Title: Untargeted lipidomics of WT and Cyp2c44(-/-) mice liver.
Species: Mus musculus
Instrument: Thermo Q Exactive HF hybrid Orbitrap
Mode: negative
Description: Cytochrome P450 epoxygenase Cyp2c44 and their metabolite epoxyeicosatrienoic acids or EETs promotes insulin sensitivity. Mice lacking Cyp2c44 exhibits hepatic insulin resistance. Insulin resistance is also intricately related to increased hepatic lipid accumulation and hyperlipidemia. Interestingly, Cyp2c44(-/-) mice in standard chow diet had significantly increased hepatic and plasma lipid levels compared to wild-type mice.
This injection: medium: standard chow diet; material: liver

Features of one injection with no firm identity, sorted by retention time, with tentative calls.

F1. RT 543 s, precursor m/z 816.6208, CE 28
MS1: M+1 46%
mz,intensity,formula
59.0141,58,C2H3O2-
71.0131,31,C3H3O2-
78.9587,100,
89.0246,28,C3H5O3-
101.0247,25,C4H5O3-
113.0246,12,C5H5O3-
152.9961,58,
168.0434,61,C8H8O4-•
281.2495,79,C18H33O2-
283.2652,41,C18H35O2-
309.2812,46,C20H37O2-
311.2966,100,C20H39O2-
447.2903,12,C30H39O3-
729.5456,27,
756.5946,32,
757.6230,59,C44H85O9- (CHNO2 lost)
770.6168,94,C44H84NO9- (CH2O2 lost)
771.6198,17,
Annotation: Best ion formula, uncertain: C45H86NO11-. Confidence 0.75.

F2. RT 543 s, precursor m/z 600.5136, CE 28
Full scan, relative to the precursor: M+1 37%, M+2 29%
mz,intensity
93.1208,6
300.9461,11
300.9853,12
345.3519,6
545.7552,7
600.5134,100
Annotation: Reads as inorganic or metal-containing ion. Confidence 0.65.

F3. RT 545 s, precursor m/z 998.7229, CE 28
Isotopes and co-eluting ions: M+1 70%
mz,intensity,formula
78.9587,10,O3P-
96.9700,2,
110.9689,3,
152.9963,5,C3H6O5P-
229.1971,3,C17H25-
253.2174,3,C16H29O2-
255.2333,48,C16H31O2-
256.2368,2,
279.2339,3,C18H31O2-
281.2494,2,C18H33O2-
283.2426,13,C21H31-
303.2327,3,C20H31O2-
327.2338,21,C22H31O2-
328.2369,2,
376.2270,3,C18H35NO5P-
432.2521,2,
688.4983,2,C44H66NO5-
998.7230,100,precursor
Annotation: Best ion formula, uncertain: C59H101NO9P-. Confidence 0.83.
Possible structures for C59H102NO9P [M-H]- (probability): CCC=CCC=CCC=CCC=CCC=CCC=CCCC(=O)NCCOP(=O)(O)OCC(COC(=O)CCCCCCCCCCCCCCC)OC(=O)CCCCCCCC=CCCCCCC, p=0.19; CCC=CCC=CCC=CCC=CCC=CCC=CCCC(=O)NCCOP(=O)(O)OCC(COC(=O)CCCCCCCCCCCCCCC)OC(=O)CCCCC=CCCCCCCCCC, p=0.18; CCCCCC=CCC=CCC=CCC=CCCCC(=O)OC(COC(=O)CCCCCCCCCCCCCCC)COP(=O)(O)OCCNC(=O)CCCCC=CCC=CCC=CCCCCC, p=0.04; other, p=0.59

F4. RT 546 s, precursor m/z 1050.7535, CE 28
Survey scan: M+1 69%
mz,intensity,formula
78.9587,10,O3P-
96.9699,2,
152.9961,6,C3H6O5P-
229.1960,3,C17H25-
255.2347,2,
279.2333,7,C18H31O2-
281.2491,49,C18H33O2-
282.2528,3,
283.2434,14,C21H31-
303.2344,3,C20H31O2-
327.2337,21,C22H31O2-
402.2437,3,
458.2677,2,C23H41NO6P-
740.5263,2,
1050.7545,100,precursor
Annotation: Best ion formula, uncertain: C63H105NO9P-. Confidence 0.51.

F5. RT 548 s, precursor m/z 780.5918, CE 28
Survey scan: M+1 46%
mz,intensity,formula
59.0140,5,C2H3O2-
78.9587,8,O3P-
140.0123,7,C2H7NO4P-
205.1966,3,
259.2434,12,C19H31-
279.2335,64,C18H31O2-
280.2368,4,
303.2339,100,C20H31O2-
304.2372,13,
331.2654,3,
333.2806,4,C22H37O2-
335.2959,6,C22H39O2-
361.3136,4,
476.3517,5,C25H51NO5P-
494.3625,17,C25H53NO6P-
780.5924,71,precursor
Annotation: C45H83NO7P-; most likely C45H84NO7P as [M-H]-. No structure assigned. Class: Glycerophospholipids. Confidence 0.94.

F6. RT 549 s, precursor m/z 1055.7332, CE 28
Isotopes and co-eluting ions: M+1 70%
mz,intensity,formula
152.9962,4,
255.2334,21,C16H31O2-
279.2334,95,C18H31O2-
280.2372,6,
281.2494,3,
283.2432,9,C21H31-
327.2337,18,C22H31O2-
1055.7335,100,precursor
Annotation: C62H104O11P-; most likely C62H105O11P as [M-H]-. No structure assigned. Class: Glycerophospholipids. Confidence 0.96.
Possible structures for C62H105O11P [M-H]- (probability): CCC=CCC=CCC=CCC=CCC=CCC=CCCC(=O)OC(COC(=O)CCCCCCCC=CCC=CCCCCC)COP(=O)(O)OCC(CO)OC(=O)CCCCCCCCCCCCCCC, p=0.23; CCC=CCC=CCC=CCC=CCC=CCC=CCCC(=O)OC(COC(=O)CCCCCCCCCCCCCCC)COP(=O)(O)OCC(CO)OC(=O)CCCCCCCC=CCC=CCCCCC, p=0.19; CCC=CCC=CCC=CCC=CCC=CCC=CCCC(=O)OCC(COP(=O)(O)OCC(CO)OC(=O)CCCCCCCCCCCCCCC)OC(=O)CCCCCCCC=CCC=CCCCCC, p=0.10; other, p=0.48

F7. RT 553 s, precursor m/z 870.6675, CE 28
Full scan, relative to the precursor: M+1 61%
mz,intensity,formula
71.0132,28,C3H3O2-
78.9587,32,
89.0245,20,C3H5O3-
101.0247,19,C4H5O3-
113.0249,11,C5H5O3-
119.0354,6,C4H7O4-
152.9959,25,
168.0437,11,C8H8O4-•
281.2487,15,C18H33O2-
300.9446,8,
300.9844,11,
365.3438,32,C24H45O2-
367.3593,13,C24H47O2-
644.5995,14,C42H78NO3-
810.6382,8,
811.6679,32,C48H91O9- (CHNO2 lost)
824.6653,100,C48H90NO9- (CH2O2 lost)
825.6645,17,
Annotation: C49H92NO11-; most likely C48H91NO9 as [M+HCOO]-. No structure assigned. Confidence 0.86.

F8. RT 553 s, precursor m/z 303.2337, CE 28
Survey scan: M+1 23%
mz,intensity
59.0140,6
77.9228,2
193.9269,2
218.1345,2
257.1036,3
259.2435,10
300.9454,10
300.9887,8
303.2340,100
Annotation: Best ion formula, uncertain: C20H31O2-. May be an in-source fragment.
